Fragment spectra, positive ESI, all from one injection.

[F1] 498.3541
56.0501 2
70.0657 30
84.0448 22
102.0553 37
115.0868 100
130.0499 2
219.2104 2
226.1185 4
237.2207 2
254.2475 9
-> Tentative composition C26H48N3O6+. (p = 0.82). Observed at 5.5 min.

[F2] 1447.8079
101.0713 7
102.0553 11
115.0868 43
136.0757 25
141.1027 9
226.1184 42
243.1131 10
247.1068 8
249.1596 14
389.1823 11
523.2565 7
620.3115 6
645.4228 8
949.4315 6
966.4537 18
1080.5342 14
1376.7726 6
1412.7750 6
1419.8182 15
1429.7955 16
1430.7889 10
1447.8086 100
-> Mass differences fit CO to 1419.8182, H2O + NH3 to 1412.7750. Peaks explained: 1429.7955 C72H109N12O18+, 1419.8182 C71H111N12O18+, 249.1596 C14H21N2O2+, 226.1184 C10H16N3O3+, 136.0757 C8H10NO+, 115.0868 C5H11N2O+. [M+H]+ of C72H110N12O19; a weak lead is SNA-60-367-14, CCCCCCCCCCCCCCCC(=O)NC(CCC(=O)O)C(=O)NC(CCCN)C(=O)NC1Cc2ccc(cc2)OC(=O)C(C(C)CC)NC(=O)C(Cc2ccc(O)cc2)NC(=O)C(CCC(N)=O)NC(=O)C2CCCN2C(=O)C(C)NC(=O)C(CCC(=O)O)NC(=O)C(C(C)O)NC1=O or something close to it. Class: Peptidomimetics. (p = 0.52). Observed at 5.3 min.
Ranked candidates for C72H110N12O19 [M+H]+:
  33% SNA-60-367-14, CCCCCCCCCCCCCCCC(=O)NC(CCC(=O)O)C(=O)NC(CCCN)C(=O)NC1Cc2ccc(cc2)OC(=O)C(C(C)CC)NC(=O)C(Cc2ccc(O)cc2)NC(=O)C(CCC(N)=O)NC(=O)C2CCCN2C(=O)C(C)NC(=O)C(CCC(=O)O)NC(=O)C(C(C)O)NC1=O
  6% CCC(C)C1NC(=O)C(Cc2ccc(O)cc2)NC(=O)C(CCC(N)=O)NC(=O)C2CCCN2C(=O)C(C)NC(=O)C(CCC(=O)O)NC(=O)C(C(C)O)NC(=O)C(NC(=O)C(CCCN)NC(=O)C(CCC(=O)O)NC(=O)CCCCCCCCCCCCC(C)C)Cc2ccc(cc2)OC1=O (in silico)
  61% not listed

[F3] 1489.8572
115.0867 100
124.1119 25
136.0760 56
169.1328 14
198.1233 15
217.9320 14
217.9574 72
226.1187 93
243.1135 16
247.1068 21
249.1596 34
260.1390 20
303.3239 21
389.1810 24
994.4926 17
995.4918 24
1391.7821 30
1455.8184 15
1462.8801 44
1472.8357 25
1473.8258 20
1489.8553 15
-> Mass differences fit NH3 to 1472.8357. [M+H]+ of C75H116N12O19; a weak lead is SNA-60-367-23, CCC(C)C1NC(=O)C(Cc2ccc(O)cc2)NC(=O)C(CCC(N)=O)NC(=O)C2CCCN2C(=O)C(C(C)C)NC(=O)C(CCC(=O)O)NC(=O)C(C(C)O)NC(=O)C(NC(=O)C(CCCN)NC(=O)C(CCC(=O)O)NC(=O)CCCCCCCCCCCCCC(C)C)Cc2ccc(cc2)OC1=O or something close to it. Class: Peptidomimetics. (p = 0.51). Observed at 5.4 min.
Ranked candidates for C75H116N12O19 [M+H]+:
  20% SNA-60-367-23, CCC(C)C1NC(=O)C(Cc2ccc(O)cc2)NC(=O)C(CCC(N)=O)NC(=O)C2CCCN2C(=O)C(C(C)C)NC(=O)C(CCC(=O)O)NC(=O)C(C(C)O)NC(=O)C(NC(=O)C(CCCN)NC(=O)C(CCC(=O)O)NC(=O)CCCCCCCCCCCCCC(C)C)Cc2ccc(cc2)OC1=O
  12% SNA-60-367-21, CCC(C)CCCCCCCCCCCCC(=O)NC(CCC(=O)O)C(=O)NC(CCCN)C(=O)NC1Cc2ccc(cc2)OC(=O)C(C(C)CC)NC(=O)C(Cc2ccc(O)cc2)NC(=O)C(CCC(N)=O)NC(=O)C2CCCN2C(=O)C(C(C)C)NC(=O)C(CCC(=O)O)NC(=O)C(C(C)O)NC1=O
  68% not listed

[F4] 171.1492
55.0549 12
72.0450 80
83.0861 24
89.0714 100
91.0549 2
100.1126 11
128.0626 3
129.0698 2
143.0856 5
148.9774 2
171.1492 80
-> Ion C9H19N2O+, likely [M+H]+ of C9H18N2O; structure open. (p = 0.90). Observed at 5.3 min.
Ranked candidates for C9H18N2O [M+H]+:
  28% 3-Cyclohexyl-1,1-dimethylurea, CN(C)C(=O)NC1CCCCC1
  72% not listed

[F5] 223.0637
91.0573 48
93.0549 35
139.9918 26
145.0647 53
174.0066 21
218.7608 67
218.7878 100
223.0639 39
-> Likely metal adduct ion. This scan alone may not settle the call. (p = 0.82). Observed at 5.4 min.

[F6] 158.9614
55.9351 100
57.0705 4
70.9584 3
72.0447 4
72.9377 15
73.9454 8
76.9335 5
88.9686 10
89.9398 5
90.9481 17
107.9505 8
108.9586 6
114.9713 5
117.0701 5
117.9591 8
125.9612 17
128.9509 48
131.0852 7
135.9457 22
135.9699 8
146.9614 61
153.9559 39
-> Likely inorganic or metal-containing ion. (p = 0.80). Observed at 5.5 min.

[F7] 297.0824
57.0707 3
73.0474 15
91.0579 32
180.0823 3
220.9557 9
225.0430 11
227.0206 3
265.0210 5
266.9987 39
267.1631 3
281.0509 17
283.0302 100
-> Likely iron adduct ion: FeC10H25O4S+. (p = 0.68). Observed at 5.4 min.

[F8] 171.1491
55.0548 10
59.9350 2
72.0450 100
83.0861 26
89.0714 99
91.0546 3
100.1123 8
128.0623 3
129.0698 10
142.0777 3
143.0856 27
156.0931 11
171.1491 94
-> Ion C9H19N2O+, likely [M+H]+ of C9H18N2O; structure open. (p = 0.90). Observed at 5.8 min.
Ranked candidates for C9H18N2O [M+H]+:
  48% 3-Cyclohexyl-1,1-dimethylurea, CN(C)C(=O)NC1CCCCC1
  52% not listed

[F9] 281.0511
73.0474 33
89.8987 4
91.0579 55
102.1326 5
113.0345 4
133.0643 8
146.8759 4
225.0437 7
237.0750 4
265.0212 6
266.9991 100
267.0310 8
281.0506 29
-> Likely siloxane background ion. (p = 0.95). Observed at 5.4 min.

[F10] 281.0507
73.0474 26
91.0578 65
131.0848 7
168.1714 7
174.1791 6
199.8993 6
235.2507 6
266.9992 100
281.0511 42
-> Likely siloxane background ion. (p = 0.95). Observed at 5.1 min.

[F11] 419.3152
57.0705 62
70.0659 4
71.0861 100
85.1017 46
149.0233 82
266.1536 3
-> Fragment formulas: 149.0233 C8H5O3+, 85.1017 C6H13+, 71.0861 C5H11+, 57.0705 C4H9+. Ion C26H43O4+, likely [M+H]+ of C26H42O4; structure open. Class: Benzene and substituted derivatives. (p = 0.98). Observed at 4.9 min.
Ranked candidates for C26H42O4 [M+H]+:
  30% Diisononyl phthalate, CC(C)CCCCCCOC(=O)c1ccccc1C(=O)OCCCCCCC(C)C
  5% Bis(3,5,5-trimethylhexyl) phthalate, CC(CCOC(=O)c1ccccc1C(=O)OCCC(C)CC(C)(C)C)CC(C)(C)C
  3% bis(2,4-dimethylheptyl) benzene-1,2-dicarboxylate, CCCC(C)CC(C)COC(=O)c1ccccc1C(=O)OCC(C)CC(C)CCC
  62% not listed

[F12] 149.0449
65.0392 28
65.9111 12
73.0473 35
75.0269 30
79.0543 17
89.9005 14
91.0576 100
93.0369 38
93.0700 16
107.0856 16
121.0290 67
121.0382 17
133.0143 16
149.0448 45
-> Low-mass fragments fit 79.0543 C6H7+. Observed at 5.2 min.

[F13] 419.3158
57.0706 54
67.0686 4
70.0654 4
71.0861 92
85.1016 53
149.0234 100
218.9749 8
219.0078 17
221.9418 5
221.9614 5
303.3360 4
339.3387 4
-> Fragments: 149.0234 C8H5O3+, 85.1016 C6H13+, 71.0861 C5H11+, 57.0706 C4H9+. Ion C26H43O4+, likely [M+H]+ of C26H42O4; structure open. Class: Benzene and substituted derivatives. (p = 0.97). Observed at 5.6 min.
Ranked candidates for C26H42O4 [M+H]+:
  30% Diisononyl phthalate, CC(C)CCCCCCOC(=O)c1ccccc1C(=O)OCCCCCCC(C)C
  5% Bis(3,5,5-trimethylhexyl) phthalate, CC(CCOC(=O)c1ccccc1C(=O)OCCC(C)CC(C)(C)C)CC(C)(C)C
  3% bis(2,4-dimethylheptyl) benzene-1,2-dicarboxylate, CCCC(C)CC(C)COC(=O)c1ccccc1C(=O)OCC(C)CC(C)CCC
  62% not listed

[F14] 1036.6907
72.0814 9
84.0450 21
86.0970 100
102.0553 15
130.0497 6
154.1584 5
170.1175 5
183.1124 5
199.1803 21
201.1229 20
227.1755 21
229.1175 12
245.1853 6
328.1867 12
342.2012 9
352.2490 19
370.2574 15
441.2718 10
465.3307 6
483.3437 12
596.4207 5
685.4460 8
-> Ion C53H94N7O13+, likely [M+H]+ of C53H93N7O13; structure open. Class: Peptidomimetics. (p = 1.00). Observed at 5.4 min.
Ranked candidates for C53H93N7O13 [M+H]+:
  30% Surfactin C, CC(C)CCCCCCCCCC1CC(O)=NC(CCC(=O)O)C(O)=NC(CC(C)C)C(O)=NC(CC(C)C)C(O)=NC(C(C)C)C(O)=NC(CC(=O)O)C(O)=NC(CC(C)C)C(O)=NC(CC(C)C)C(=O)O1
  15% CCCCCCCCCCCCC1CC(=O)NC(CCC(=O)O)C(=O)NC(CC(C)C)C(=O)NC(CC(C)C)C(=O)NC(C(C)C)C(=O)NC(CC(=O)O)C(=O)NC(CC(C)C)C(=O)NC(CC(C)C)C(=O)O1
  7% CC(C)CCCCCCCCCCC1OC(=O)C(CC(C)C)NC(=O)C(CC(C)C)NC(=O)C(CC(=O)O)NC(=O)C(C(C)C)NC(=O)C(CC(C)C)NC(=O)C(CC(C)C)NC(=O)C(CCC(=O)O)NC1=O
  6% CCC(C)CCCCCCCCC1CC(O)=NC(CCC(=O)O)C(O)=NC(CC(C)C)C(O)=NC(CC(C)C)C(O)=NC(C(C)C)C(O)=NC(CC(=O)O)C(O)=NC(CC(C)C)C(O)=NC(CC(C)C)C(=O)O1
  5% CCC(C)CCCCCCCCC1CC(=O)NC(CCC(=O)O)C(=O)NC(CC(C)C)C(=O)NC(CC(C)C)C(=O)NC(C(C)C)C(=O)NC(CC(=O)O)C(=O)NC(CC(C)C)C(=O)NC(C(C)CC)C(=O)O1
  37% not listed

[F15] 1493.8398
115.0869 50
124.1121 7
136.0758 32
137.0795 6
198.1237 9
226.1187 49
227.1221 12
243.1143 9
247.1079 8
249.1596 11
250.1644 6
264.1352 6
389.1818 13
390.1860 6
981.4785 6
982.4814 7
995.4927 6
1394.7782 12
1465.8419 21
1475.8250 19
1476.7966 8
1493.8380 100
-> [M+H]+ of C74H114N12O20; a weak lead is CCCCCCCCCCCCCCCC(O)CC(=O)NC(CCC(=O)O)C(=O)NC(CCCN)C(=O)NC1Cc2ccc(cc2)OC(=O)C(C(C)CC)NC(=O)C(Cc2ccc(O)cc2)NC(=O)C(CCC(N)=O)NC(=O)C2CCCN2C(=O)C(C)NC(=O)C(CCC(=O)O)NC(=O)C(C(C)O)NC1=O or something close to it. Class: Peptidomimetics. The selected precursor is its M+2 isotope peak. (p = 0.52). Observed at 5.2 min.

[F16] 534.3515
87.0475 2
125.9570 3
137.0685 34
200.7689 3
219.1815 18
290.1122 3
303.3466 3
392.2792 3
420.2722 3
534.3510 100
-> Ion C27H49N3NaO6+, likely [M+Na]+ of C27H49N3O6; structure open. Class: Carboxylic acids and derivatives. Another ion of the same compound would help confirm this. (p = 0.86). Observed at 5.7 min.

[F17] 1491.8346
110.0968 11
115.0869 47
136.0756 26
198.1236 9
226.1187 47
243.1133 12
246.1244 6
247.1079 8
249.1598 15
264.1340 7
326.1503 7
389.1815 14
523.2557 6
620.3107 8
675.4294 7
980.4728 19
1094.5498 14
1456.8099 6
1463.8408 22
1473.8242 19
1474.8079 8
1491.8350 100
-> Mass differences fit NH3 to 1474.8079, H2O to 1473.8242, CO to 1463.8408. Ion C74H115N12O20+, likely [M+H]+ of C74H114N12O20; structure open. Class: Peptidomimetics. (p = 0.94). Observed at 5.2 min.
Ranked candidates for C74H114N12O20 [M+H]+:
  14% SNA-60-367-8, CCCCCCCCCCCCCCC(O)CC(=O)NC(CCC(=O)O)C(=O)NC(CCCN)C(=O)NC1Cc2ccc(cc2)OC(=O)C(C(C)C)NC(=O)C(Cc2ccc(O)cc2)NC(=O)C(CCC(N)=O)NC(=O)C2CCCN2C(=O)C(C(C)C)NC(=O)C(CCC(=O)O)NC(=O)C(C(C)O)NC1=O
  4% Plipastatin B 1, CCCCCCCCCCCCCC(O)CC(=O)NC(CCC(=O)O)C(=O)NC(CCCN)C(=O)NC1Cc2ccc(cc2)OC(=O)C(C(C)CC)NC(=O)C(Cc2ccc(O)cc2)NC(=O)C(CCC(N)=O)NC(=O)C2CCCN2C(=O)C(C(C)C)NC(=O)C(CCC(=O)O)NC(=O)C(C(C)O)NC1=O
  82% not listed

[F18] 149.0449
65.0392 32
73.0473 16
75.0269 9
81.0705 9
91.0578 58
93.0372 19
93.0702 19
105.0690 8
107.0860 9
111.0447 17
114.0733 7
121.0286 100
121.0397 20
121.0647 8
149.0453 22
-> Low-mass fragments fit 111.0447 C6H7O2+. Observed at 4.6 min.

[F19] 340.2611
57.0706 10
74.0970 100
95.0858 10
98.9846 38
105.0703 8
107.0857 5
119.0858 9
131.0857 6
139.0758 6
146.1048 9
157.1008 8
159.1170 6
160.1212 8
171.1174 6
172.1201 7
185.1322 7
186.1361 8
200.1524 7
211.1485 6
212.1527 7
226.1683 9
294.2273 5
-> Low-mass fragments fit 159.1170 C12H15+, 139.0758 C8H11O2+, 131.0857 C10H11+, 119.0858 C9H11+, 107.0857 C8H11+, 105.0703 C8H9+, 95.0858 C7H11+, 74.0970 C4H12N+. Observed at 5.6 min.

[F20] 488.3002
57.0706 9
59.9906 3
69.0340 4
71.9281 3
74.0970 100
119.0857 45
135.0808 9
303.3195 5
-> Tentative composition C28H42NO6+. This scan alone may not settle the call. (p = 0.78). Observed at 5.3 min.

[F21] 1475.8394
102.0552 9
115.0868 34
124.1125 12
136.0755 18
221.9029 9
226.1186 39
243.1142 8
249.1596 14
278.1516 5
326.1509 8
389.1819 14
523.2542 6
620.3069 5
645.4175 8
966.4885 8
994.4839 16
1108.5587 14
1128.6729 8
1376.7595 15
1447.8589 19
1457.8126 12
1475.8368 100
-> Ion C74H115N12O19+, likely [M+H]+ of C74H114N12O19; structure open. Class: Peptidomimetics. (p = 0.93). Observed at 5.4 min.
Ranked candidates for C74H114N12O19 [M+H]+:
  19% SNA-60-367-17, CCC(C)C1N=C(O)C(Cc2ccc(O)cc2)N=C(O)C(CCC(N)=O)N=C(O)C2CCCN2C(=O)C(C(C)C)N=C(O)C(CCC(=O)O)N=C(O)C(C(C)O)N=C(O)C(NC(=O)C(CCCN)NC(=O)C(CCC(=O)O)NC(=O)CCCCCCCCCCCCC(C)C)Cc2ccc(cc2)OC1=O
  16% SNA-60-367-18, CCCCCCCCCCCCCCCC(=O)NC(CCC(=O)O)C(=O)NC(CCCN)C(=O)NC1Cc2ccc(cc2)OC(=O)C(C(C)CC)N=C(O)C(Cc2ccc(O)cc2)N=C(O)C(CCC(N)=O)N=C(O)C2CCCN2C(=O)C(C(C)C)N=C(O)C(CCC(=O)O)N=C(O)C(C(C)O)N=C1O
  65% not listed

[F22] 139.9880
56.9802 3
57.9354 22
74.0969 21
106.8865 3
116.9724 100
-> Likely inorganic or metal-containing ion. (p = 0.65). Observed at 5.5 min.

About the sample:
Organisms in the study include: Botrytis cinerea, Bacillus subtilis
Instrument: Q Exactive HF
This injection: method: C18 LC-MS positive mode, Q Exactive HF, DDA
Study: Botrytis-Bacillus - Interaction
